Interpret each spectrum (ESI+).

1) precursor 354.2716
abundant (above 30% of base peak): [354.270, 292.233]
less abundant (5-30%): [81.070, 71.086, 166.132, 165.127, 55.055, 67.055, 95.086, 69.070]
Low-mass fragments fit 95.086 C7H11+, 81.070 C6H9+, 71.086 C5H11+, 69.070 C5H9+, 67.055 C5H7+.

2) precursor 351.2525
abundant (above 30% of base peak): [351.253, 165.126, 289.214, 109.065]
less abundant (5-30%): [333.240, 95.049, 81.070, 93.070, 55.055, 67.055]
Composition C21H35O4+; not identified further.
Peak formulas, by exact mass: 55.055 C4H7+; 67.055 C5H7+; 81.070 C6H9+; 93.070 C7H9+; 95.049 C6H7O+; 109.065 C7H9O+; 351.253 precursor

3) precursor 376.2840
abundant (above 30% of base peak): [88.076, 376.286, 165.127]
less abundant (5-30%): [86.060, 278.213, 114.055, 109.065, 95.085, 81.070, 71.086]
Tentative composition C23H38NO3+. Likely class: Steroids and steroid derivatives.
Peak formulas, by exact mass: 71.086 C5H11+; 81.070 C6H9+; 86.060 C4H8NO+; 88.076 C4H10NO+; 95.085 C7H11+; 109.065 C7H9O+; 114.055 C5H8NO2+; 278.213 C17H28NO2+ (C6H10O lost); 376.286 precursor
Candidates for C23H37NO3 [M+H]+, with the chance of each: CC12CCC3C(CCC4CC(O)C(N5CCOCC5)CC43C)C1CCC2=O, p=0.19; CC12CCC(=O)CC1CCC1C2CCC2(C)C(O)CC(N3CCOCC3)C12, p=0.07; CC12CCC(O)CC1=CCC1C2CCC2(C)C(O)C(N3CCOCC3)CC12, p=0.07; CC12CCC3C(CCC4CC(N5CCOCC5)C(O)CC43C)C1CCC2=O, p=0.05; CC12CCC3C(CCC4C(N5CCOCC5)C(O)CCC34C)C1CCC2=O, p=0.04; something else, p=0.58

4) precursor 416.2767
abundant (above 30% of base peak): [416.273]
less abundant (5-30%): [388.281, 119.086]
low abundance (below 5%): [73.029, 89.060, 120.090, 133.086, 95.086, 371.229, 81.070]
Low-mass fragments fit 119.086 C9H11+, 95.086 C7H11+, 89.060 C4H9O2+, 81.070 C6H9+, 73.029 C3H5O2+.

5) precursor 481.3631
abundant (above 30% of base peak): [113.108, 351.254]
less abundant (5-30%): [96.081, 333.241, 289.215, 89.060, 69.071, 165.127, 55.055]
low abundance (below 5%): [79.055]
Candidate ion formulas, none certain: C27H49N2O5+, score 0.60. Assuming C27H49N2O5+: main product ions: 351.254 C21H35O4+, 289.215 C19H29O2+, 113.108 C6H13N2+, 96.081 C6H10N+, 79.055 C6H7+, 69.071 C5H9+, 55.055 C4H7+.

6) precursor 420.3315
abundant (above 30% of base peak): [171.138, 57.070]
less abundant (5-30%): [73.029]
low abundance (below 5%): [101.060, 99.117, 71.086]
[M+NH4]+ of C22H42O6, probably Triethylene glycol bis(2-ethylhexanoate), CCCCC(CC)C(=O)OCCOCCOCCOC(=O)C(CC)CCCC.
Peak formulas, by exact mass: 57.070 C4H9+ from *CCCC; 73.029 C3H5O2+; 171.138 C10H19O2+ from *CCOC(=O)C(CC)CCCC
Candidates for C22H42O6 [M+NH4]+, with the chance of each: Triethylene glycol bis(2-ethylhexanoate), CCCCC(CC)C(=O)OCCOCCOCCOC(=O)C(CC)CCCC, p=0.86; something else, p=0.14

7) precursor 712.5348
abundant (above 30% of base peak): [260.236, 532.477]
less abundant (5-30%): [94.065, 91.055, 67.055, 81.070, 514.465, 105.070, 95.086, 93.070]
A weak lead: HexCer 34:3;O3, C40H73NO9, [M+H]+.
Peak formulas, by exact mass: 67.055 C5H7+; 81.070 C6H9+; 91.055 C7H7+; 93.070 C7H9+; 94.065 C6H8N+; 95.086 C7H11+; 105.070 C8H9+

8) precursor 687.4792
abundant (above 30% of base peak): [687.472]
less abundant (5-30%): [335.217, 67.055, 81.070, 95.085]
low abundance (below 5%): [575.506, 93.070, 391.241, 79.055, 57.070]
Low-mass fragments fit 95.085 C7H11+, 93.070 C7H9+, 81.070 C6H9+, 79.055 C6H7+, 67.055 C5H7+, 57.070 C4H9+.

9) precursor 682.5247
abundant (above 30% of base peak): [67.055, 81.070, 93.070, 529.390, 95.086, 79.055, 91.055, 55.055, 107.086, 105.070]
Ion C39H72NO8+, likely [M+NH4]+ of C39H68O8; structure open. This ion alone may not settle the call.
Peak formulas, by exact mass: 55.055 C4H7+; 67.055 C5H7+; 79.055 C6H7+; 81.070 C6H9+; 91.055 C7H7+; 93.070 C7H9+; 95.086 C7H11+; 105.070 C8H9+; 107.086 C8H11+

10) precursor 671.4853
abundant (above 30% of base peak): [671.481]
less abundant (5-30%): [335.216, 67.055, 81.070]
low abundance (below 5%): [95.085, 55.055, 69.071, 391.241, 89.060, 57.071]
Low-mass fragments fit 95.085 C7H11+, 89.060 C4H9O2+, 81.070 C6H9+, 69.071 C5H9+, 67.055 C5H7+.

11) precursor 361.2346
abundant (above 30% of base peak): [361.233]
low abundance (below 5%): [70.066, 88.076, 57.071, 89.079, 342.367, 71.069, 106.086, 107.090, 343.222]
Candidate ion formulas, none certain: C17H33N2O6+, score 0.42. Low-mass fragments fit 106.086 C4H12NO2+, 88.076 C4H10NO+, 70.066 C4H8N+, 57.071 C4H9+.

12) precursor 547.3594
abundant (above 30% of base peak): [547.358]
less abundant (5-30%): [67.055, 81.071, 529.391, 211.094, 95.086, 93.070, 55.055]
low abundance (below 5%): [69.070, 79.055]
Low-mass fragments fit 95.086 C7H11+, 93.070 C7H9+, 81.071 C6H9+, 79.055 C6H7+, 69.070 C5H9+, 67.055 C5H7+, 55.055 C4H7+.

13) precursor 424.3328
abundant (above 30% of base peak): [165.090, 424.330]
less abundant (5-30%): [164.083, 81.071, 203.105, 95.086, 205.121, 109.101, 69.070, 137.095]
Candidate ion formulas, none certain: C27H42N3O+, score 0.10. Low-mass fragments fit 109.101 C8H13+, 95.086 C7H11+, 81.071 C6H9+, 69.070 C5H9+.

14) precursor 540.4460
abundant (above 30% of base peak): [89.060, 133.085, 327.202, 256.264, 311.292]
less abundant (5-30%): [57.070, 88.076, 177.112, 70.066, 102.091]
Tentative composition C28H62NO8+. Likely class: Organooxygen compounds.
Peak formulas, by exact mass: 57.070 C4H9+; 256.264 C16H34NO+; 327.202 C14H31O8+

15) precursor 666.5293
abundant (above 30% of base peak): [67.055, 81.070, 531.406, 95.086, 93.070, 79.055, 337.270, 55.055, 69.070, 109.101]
Tentative composition C39H72NO7+.
Peak formulas, by exact mass: 55.055 C4H7+; 67.055 C5H7+; 69.070 C5H9+; 79.055 C6H7+; 81.070 C6H9+; 93.070 C7H9+; 95.086 C7H11+; 109.101 C8H13+

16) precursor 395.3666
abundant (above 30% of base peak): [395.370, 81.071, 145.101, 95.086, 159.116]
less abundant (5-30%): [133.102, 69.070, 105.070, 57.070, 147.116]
Ion C29H47+, likely [M+H-2H2O]+ of C29H50O2; structure open. Likely class: Steroids and steroid derivatives.
Peak formulas, by exact mass: 57.070 C4H9+; 69.070 C5H9+; 81.071 C6H9+; 95.086 C7H11+; 105.070 C8H9+; 133.102 C10H13+; 145.101 C11H13+; 147.116 C11H15+; 395.370 precursor

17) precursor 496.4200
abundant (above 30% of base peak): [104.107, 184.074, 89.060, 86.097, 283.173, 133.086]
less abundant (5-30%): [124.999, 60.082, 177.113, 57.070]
Low-mass fragments fit 104.107 C5H14NO+, 89.060 C4H9O2+, 86.097 C5H12N+, 60.082 C3H10N+, 57.070 C4H9+.

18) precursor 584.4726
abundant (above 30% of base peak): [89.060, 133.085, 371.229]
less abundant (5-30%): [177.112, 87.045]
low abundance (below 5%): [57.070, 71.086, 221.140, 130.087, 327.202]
[M+NH4]+ of C30H62O9; a weak lead is CCCCCCCCCCCCCCOCCOCCOCCOCCOCCOCCOCCOCCO or something close to it. Likely class: Organooxygen compounds.
Peak formulas, by exact mass: 57.070 C4H9+; 71.086 C5H11+; 87.045 C4H7O2+; 89.060 C4H9O2+; 133.085 C6H13O3+; 177.112 C8H17O4+; 371.229 C16H35O9+
Candidates for C30H62O9 [M+NH4]+, with the chance of each: CCCCCCCCCCCCCCOCCOCCOCCOCCOCCOCCOCCOCCO, p=0.59; something else, p=0.41

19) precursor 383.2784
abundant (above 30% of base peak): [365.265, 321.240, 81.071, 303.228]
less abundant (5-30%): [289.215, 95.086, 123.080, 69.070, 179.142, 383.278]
Tentative composition C22H39O5+.
Peak formulas, by exact mass: 69.070 C5H9+; 81.071 C6H9+; 95.086 C7H11+; 123.080 C8H11O+; 383.278 precursor

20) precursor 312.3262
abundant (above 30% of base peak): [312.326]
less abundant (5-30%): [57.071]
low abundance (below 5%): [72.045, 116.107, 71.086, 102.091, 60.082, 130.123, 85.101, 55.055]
Likely N,N-dimethyloctadecanamide, CCCCCCCCCCCCCCCCCC(=O)N(C)C or a close isomer (C20H41NO, [M+H]+). Likely class: Fatty Acyls.
Peak formulas, by exact mass: 55.055 C4H7+; 57.071 C4H9+; 60.082 C3H10N+; 71.086 C5H11+; 72.045 C3H6NO+; 85.101 C6H13+; 102.091 C5H12NO+; 116.107 C6H14NO+ (C14H28 lost); 130.123 C7H16NO+ (C13H26 lost); 312.326 precursor
Candidates for C20H41NO [M+H]+, with the chance of each: N,N-dimethyloctadecanamide, CCCCCCCCCCCCCCCCCC(=O)N(C)C, p=0.71; something else, p=0.29

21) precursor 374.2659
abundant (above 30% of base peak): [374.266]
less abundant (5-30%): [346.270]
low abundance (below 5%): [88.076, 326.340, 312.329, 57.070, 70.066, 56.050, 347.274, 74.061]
Candidate ion formulas, none certain: C18H36N3O5+, score 0.48. Low-mass fragments fit 88.076 C4H10NO+, 74.061 C3H8NO+, 70.066 C4H8N+, 57.070 C4H9+, 56.050 C3H6N+.

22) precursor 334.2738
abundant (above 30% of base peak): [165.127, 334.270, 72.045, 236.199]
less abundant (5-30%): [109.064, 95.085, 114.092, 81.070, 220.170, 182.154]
Low-mass fragments fit 114.092 C6H12NO+, 95.085 C7H11+, 81.070 C6H9+, 72.045 C3H6NO+.

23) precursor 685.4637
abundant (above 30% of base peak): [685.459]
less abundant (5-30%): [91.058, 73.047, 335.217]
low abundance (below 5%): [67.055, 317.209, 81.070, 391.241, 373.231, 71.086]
Low-mass fragments fit 81.070 C6H9+, 71.086 C5H11+, 67.055 C5H7+.

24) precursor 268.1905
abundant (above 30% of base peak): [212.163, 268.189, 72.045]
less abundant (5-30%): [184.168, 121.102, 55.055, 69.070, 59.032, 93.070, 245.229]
Low-mass fragments fit 121.102 C9H13+, 93.070 C7H9+, 72.045 C3H6NO+, 69.070 C5H9+, 55.055 C4H7+.

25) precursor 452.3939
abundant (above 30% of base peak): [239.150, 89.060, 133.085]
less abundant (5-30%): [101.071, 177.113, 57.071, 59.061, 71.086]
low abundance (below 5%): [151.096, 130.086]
Likely CCCCCCCCCCCCCCOCCOCCOCCOCCOCCO or a close isomer (C24H50O6, [M+NH4]+). Likely class: Organooxygen compounds.
Peak formulas, by exact mass: 57.071 C4H9+; 71.086 C5H11+; 151.096 C6H15O4+; 239.150 C10H23O6+
Candidates for C24H50O6 [M+NH4]+, with the chance of each: CCCCCCCCCCCCCCOCCOCCOCCOCCOCCO, p=0.74; something else, p=0.26

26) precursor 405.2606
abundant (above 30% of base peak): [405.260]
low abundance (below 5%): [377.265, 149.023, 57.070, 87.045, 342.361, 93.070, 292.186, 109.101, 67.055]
Tentative composition C22H38NaO5+. Likely class: Fatty Acyls.
Peak formulas, by exact mass: 57.070 C4H9+; 67.055 C5H7+; 87.045 C4H7O2+; 93.070 C7H9+; 109.101 C8H13+; 149.023 C8H5O3+; 405.260 precursor

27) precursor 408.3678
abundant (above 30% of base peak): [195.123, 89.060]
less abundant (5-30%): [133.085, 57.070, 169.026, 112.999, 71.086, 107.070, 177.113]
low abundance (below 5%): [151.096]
[M+NH4]+ of C22H46O5; a weak lead is 2-[2-[2-(2-tetradecoxyethoxy)ethoxy]ethoxy]ethanol, CCCCCCCCCCCCCCOCCOCCOCCOCCO or something close to it. Likely class: Organooxygen compounds.
Peak formulas, by exact mass: 57.070 C4H9+; 71.086 C5H11+; 107.070 C4H11O3+; 151.096 C6H15O4+; 195.123 C8H19O5+
Candidates for C22H46O5 [M+NH4]+, with the chance of each: 2-[2-[2-(2-tetradecoxyethoxy)ethoxy]ethoxy]ethanol, CCCCCCCCCCCCCCOCCOCCOCCOCCO, p=0.62; something else, p=0.38

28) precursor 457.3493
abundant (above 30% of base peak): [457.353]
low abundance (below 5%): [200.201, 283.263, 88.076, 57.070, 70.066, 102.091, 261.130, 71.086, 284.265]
Low-mass fragments fit 102.091 C5H12NO+, 88.076 C4H10NO+, 71.086 C5H11+, 70.066 C4H8N+, 57.070 C4H9+.

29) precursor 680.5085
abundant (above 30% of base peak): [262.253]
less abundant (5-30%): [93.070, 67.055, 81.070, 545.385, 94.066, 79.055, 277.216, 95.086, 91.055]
Candidate ion formulas, none certain: C39H70NO8+, score 0.84. Top candidate: [M+H]+ of C39H69NO8. Assuming C39H70NO8+: main product ions: 277.216 C18H29O2+, 262.253 C18H32N+, 95.086 C7H11+, 94.066 C6H8N+, 93.070 C7H9+, 91.055 C7H7+, 81.070 C6H9+, 79.055 C6H7+, 67.055 C5H7+.

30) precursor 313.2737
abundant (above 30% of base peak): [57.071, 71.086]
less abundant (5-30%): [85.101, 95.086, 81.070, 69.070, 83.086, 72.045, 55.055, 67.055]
Likely the lipid MG 16:0 (C19H38O4, [M+H-H2O]+).
Peak formulas, by exact mass: 55.055 C4H7+; 57.071 C4H9+; 67.055 C5H7+; 69.070 C5H9+; 71.086 C5H11+; 81.070 C6H9+; 83.086 C6H11+; 85.101 C6H13+; 95.086 C7H11+

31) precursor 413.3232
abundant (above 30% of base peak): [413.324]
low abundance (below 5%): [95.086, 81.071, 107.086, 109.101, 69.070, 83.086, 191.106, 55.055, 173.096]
[M+Na]+ of C22H46O5; a weak lead is 2-[2-[2-(2-tetradecoxyethoxy)ethoxy]ethoxy]ethanol, CCCCCCCCCCCCCCOCCOCCOCCOCCO or something close to it. Likely class: Organooxygen compounds. This ion alone may not settle the call.
Peak formulas, by exact mass: 55.055 C4H7+; 69.070 C5H9+; 81.071 C6H9+; 83.086 C6H11+; 95.086 C7H11+; 107.086 C8H11+; 109.101 C8H13+; 413.324 precursor

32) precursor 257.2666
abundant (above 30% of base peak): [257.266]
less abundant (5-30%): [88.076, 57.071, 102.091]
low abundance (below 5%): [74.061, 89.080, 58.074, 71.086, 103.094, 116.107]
Likely Palmitamide, CCCCCCCCCCCCCCCC(N)=O or a close isomer (C16H33NO, [M+H]+). Likely class: Fatty Acyls. The selected precursor is its M+1 isotope peak.

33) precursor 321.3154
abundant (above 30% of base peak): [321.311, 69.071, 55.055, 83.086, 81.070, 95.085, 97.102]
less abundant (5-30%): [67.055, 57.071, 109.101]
Low-mass fragments fit 109.101 C8H13+, 97.102 C7H13+, 95.085 C7H11+, 83.086 C6H11+, 81.070 C6H9+, 67.055 C5H7+.

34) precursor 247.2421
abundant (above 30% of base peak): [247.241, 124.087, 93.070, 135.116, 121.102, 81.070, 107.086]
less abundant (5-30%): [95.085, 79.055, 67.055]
Composition C18H31+; not identified further.
Peak formulas, by exact mass: 67.055 C5H7+ (C13H24 lost); 79.055 C6H7+ (C12H24 lost); 81.070 C6H9+ (C12H22 lost); 93.070 C7H9+ (C11H22 lost); 95.085 C7H11+ (C11H20 lost); 107.086 C8H11+ (C10H20 lost); 121.102 C9H13+ (C9H18 lost); 135.116 C10H15+ (C8H16 lost); 247.241 precursor
